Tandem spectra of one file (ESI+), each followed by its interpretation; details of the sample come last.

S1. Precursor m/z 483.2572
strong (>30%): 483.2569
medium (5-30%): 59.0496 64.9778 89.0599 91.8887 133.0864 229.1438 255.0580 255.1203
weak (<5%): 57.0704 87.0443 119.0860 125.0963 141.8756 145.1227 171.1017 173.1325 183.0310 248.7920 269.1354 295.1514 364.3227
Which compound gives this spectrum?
Likely formula C23H40O9 ([M+Na]+, ion C23H40NaO9+). This scan alone may not settle the call. Estimated probability 0.89. RT 4.6 min.
Fragment ions: 57.0704: C4H9+; 59.0496: C3H7O+; 87.0443: C4H7O2+; 89.0599: C4H9O2+; 119.0860: C9H11+; 125.0963: C8H13O+; 133.0864: C6H13O3+; 145.1227: C8H17O2+; 171.1017: C9H15O3+; 173.1325: C13H17+; 229.1438: C12H21O4+; 255.1203: C11H20NaO5+; 295.1514: C14H24NaO5+; 483.2569: C23H40NaO9+ precursor

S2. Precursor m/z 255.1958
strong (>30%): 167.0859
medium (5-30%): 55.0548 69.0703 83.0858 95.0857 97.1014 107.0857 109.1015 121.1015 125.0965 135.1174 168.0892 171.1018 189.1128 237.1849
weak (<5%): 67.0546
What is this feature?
Ion formula C15H27O3+; adduct and structure open. Some main peaks are unassigned, so the spectrum may be mixed. RT 4.5 min.

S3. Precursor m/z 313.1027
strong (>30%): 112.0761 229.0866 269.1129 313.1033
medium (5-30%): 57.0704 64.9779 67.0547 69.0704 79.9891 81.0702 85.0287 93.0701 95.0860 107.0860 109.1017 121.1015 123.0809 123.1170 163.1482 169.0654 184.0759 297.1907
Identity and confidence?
Neutral losses: CO2 to 269.1129. Small ions: 123.0809 C8H11O+, 121.1015 C9H13+, 112.0761 C6H10NO+, 109.1017 C8H13+, 107.0860 C8H11+, 95.0860 C7H11+, 93.0701 C7H9+, 85.0287 C4H5O2+, 81.0702 C6H9+, 69.0704 C5H9+, 67.0547 C5H7+, 57.0704 C4H9+. Formula: undetermined. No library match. RT 4.5 min.

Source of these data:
Species: Homo sapiens
Instrument: Q Exactive
Study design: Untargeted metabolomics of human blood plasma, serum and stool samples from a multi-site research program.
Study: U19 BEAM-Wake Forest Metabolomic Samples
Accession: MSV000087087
